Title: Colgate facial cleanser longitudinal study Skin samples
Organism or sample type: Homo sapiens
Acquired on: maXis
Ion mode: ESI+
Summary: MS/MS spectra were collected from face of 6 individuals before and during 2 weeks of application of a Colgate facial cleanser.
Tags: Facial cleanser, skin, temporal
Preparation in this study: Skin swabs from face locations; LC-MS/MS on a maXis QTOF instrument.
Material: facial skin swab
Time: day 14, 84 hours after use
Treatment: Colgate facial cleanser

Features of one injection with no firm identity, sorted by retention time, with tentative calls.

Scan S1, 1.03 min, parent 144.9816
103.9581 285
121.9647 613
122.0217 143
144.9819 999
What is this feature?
Reads as inorganic or metal-containing ion.

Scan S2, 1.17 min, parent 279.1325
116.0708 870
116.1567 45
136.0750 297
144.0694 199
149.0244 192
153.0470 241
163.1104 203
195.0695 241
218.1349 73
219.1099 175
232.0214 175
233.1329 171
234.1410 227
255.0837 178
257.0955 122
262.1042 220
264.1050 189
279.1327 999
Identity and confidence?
Tentatively tyrosyl-proline, NC(Cc1ccc(O)cc1)C(=O)N1CCCC1C(=O)O or a related isomer (C14H18N2O4, [M+H]+).

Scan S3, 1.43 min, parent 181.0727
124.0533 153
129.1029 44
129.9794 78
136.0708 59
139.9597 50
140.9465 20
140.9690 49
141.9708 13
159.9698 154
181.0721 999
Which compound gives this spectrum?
Tentative composition C7H9N4O2+. A better scan would help confirm this.

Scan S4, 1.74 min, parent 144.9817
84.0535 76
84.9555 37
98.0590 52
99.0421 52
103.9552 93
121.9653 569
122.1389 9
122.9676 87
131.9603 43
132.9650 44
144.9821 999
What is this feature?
Reads as inorganic or metal-containing ion.

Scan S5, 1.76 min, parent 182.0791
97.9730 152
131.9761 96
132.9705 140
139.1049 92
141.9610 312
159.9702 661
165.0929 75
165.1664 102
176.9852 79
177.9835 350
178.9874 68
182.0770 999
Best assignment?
Reads as inorganic or metal-containing ion.

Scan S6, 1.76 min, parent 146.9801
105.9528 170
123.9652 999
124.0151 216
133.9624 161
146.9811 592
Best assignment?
Reads as inorganic or metal-containing ion.

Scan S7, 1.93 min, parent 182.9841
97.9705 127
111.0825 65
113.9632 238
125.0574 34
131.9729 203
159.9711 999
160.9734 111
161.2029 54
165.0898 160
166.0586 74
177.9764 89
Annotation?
Reads as inorganic or metal-containing ion.

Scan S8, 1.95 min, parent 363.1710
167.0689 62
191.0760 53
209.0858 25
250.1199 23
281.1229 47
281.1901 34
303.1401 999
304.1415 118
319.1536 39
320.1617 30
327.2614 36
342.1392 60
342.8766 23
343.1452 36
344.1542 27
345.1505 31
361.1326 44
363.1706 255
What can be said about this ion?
Tentative composition C22H23N2O3+. A better scan would help confirm this.

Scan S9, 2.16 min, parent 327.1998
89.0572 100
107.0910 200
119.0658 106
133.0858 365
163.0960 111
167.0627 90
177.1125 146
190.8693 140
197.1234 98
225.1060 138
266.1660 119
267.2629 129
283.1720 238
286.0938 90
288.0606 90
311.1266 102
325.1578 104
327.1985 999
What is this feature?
Tentative composition C14H31O8+. May be an in-source fragment.

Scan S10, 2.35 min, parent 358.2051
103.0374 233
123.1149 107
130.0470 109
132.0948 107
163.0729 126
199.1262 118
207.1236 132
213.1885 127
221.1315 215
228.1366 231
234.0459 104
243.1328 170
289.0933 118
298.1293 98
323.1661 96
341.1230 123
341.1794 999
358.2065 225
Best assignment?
Ion formula C15H28N5O5+; adduct and structure open. A better scan would help confirm this.
Annotated peaks: 358.2065 = C15H28N5O5+ (precursor); 341.1794 = C15H25N4O5+ (NH3 lost); 243.1328 = C11H19N2O4+

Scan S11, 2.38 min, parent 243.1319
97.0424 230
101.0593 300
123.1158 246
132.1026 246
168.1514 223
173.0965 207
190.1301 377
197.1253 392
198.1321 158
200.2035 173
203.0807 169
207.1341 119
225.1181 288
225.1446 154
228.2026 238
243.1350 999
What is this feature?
Ion formula C11H19N2O4+; adduct and structure open. A better scan would help confirm this.

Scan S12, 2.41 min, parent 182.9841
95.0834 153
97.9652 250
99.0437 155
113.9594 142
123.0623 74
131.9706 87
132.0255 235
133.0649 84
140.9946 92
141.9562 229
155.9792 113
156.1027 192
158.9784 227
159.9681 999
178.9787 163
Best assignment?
Reads as inorganic or metal-containing ion. A better scan would help confirm this.

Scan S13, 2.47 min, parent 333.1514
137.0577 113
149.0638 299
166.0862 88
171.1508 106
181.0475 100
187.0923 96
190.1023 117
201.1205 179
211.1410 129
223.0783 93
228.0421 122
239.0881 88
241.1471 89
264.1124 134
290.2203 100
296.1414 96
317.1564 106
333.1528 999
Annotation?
Neutral losses: C6H10O4 to 187.0923.

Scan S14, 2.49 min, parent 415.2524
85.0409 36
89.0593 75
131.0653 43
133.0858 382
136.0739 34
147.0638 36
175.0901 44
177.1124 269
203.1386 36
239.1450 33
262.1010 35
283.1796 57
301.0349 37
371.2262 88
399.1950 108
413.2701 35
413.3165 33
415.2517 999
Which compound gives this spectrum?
[M+H]+ of C18H38O10, probably Nonaethylene glycol, OCCOCCOCCOCCOCCOCCOCCOCCOCCO. Class: Organooxygen compounds.
Annotated peaks: 415.2517 = C18H39O10+ (precursor); 371.2262 = C16H35O9+ (C2H4O lost); 177.1124 = C8H17O4+ (*CCOCCOCCOCCO); 147.0638 = C6H11O4+; 133.0858 = C6H13O3+ (*CCOCCOCCO); 89.0593 = C4H9O2+ (*CCOCCO)
Ranked candidates for C18H38O10 [M+H]+: Nonaethylene glycol, OCCOCCOCCOCCOCCOCCOCCOCCOCCO, p=79%; OCCOCCOCCOCC(COCCO)COCCOCCOCCO, p=8%; COCOCOCCCOCOCCCOCOCCCOCCOCCO, p=3%; not listed, p=10%

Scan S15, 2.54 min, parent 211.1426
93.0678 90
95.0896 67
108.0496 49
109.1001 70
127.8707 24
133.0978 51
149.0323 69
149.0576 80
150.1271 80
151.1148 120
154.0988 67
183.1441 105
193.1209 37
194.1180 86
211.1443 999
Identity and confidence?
Tentative composition C11H19N2O2+. A better scan would help confirm this.

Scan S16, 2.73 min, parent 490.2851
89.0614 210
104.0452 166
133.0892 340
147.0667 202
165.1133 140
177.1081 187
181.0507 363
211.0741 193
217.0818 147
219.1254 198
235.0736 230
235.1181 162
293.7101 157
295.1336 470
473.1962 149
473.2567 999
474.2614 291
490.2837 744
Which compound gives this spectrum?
Tentative composition C20H44NO12+. This ion alone may not settle the call.

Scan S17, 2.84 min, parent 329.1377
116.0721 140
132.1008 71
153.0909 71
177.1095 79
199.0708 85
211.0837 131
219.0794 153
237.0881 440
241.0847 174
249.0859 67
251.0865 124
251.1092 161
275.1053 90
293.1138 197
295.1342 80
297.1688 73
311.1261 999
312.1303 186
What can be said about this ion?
Likely formula C19H20O5 ([M+H]+, ion C19H21O5+).

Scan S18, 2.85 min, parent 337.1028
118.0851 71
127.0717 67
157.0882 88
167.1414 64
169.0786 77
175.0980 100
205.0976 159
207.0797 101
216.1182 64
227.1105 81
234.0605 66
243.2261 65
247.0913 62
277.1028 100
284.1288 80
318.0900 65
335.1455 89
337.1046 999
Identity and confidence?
Ranked ion formulas (unconfirmed): C16H21N2O2S2+ (score 0.17, explains 67%). By mass alone: 118.0851 C5H12NO2+.

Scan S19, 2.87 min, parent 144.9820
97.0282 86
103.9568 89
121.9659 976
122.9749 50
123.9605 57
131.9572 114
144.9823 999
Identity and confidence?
Reads as inorganic or metal-containing ion.

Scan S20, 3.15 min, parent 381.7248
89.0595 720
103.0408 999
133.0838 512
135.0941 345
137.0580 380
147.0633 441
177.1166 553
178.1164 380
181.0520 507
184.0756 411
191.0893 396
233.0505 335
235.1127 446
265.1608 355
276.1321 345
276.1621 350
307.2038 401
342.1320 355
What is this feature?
By mass alone: 89.0595 C4H9O2+.

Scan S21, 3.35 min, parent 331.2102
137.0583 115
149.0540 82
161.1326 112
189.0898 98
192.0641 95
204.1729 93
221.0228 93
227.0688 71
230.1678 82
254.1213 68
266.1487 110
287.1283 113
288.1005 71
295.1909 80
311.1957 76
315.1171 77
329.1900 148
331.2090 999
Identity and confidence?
Neutral losses: 2 H2O to 295.1909. By mass alone: 161.1326 C12H17+.

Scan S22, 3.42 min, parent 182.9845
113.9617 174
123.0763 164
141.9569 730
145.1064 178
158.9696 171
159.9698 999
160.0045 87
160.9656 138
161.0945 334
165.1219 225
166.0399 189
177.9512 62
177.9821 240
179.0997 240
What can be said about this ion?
Reads as inorganic or metal-containing ion. A better scan would help confirm this.

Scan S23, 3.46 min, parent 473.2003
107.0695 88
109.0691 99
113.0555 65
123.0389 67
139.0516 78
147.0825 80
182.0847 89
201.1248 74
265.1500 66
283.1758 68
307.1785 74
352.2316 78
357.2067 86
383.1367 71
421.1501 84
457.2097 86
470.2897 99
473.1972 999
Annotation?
By mass alone: 107.0695 C4H11O3+.

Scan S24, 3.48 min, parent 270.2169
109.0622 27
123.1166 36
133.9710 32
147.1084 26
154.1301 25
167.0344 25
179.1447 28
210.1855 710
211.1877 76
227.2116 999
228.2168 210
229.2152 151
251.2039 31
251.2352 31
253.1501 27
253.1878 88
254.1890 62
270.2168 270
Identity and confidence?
Ranked ion formulas (unconfirmed): C14H28N3O2+ (score 0.88, explains 46%). Top candidate: [M+H]+ of C14H27N3O2. Under C14H28N3O2+: main product ions: 227.2116 C13H27N2O+, 210.1855 C13H24NO+. Neutral losses: HNCO to 227.2116.

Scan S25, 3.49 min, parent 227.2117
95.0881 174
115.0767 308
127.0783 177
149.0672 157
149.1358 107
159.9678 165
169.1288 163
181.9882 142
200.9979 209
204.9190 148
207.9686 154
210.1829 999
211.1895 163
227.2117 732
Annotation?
Tentative composition C13H27N2O+. Some main peaks are unassigned, so the spectrum may be mixed.
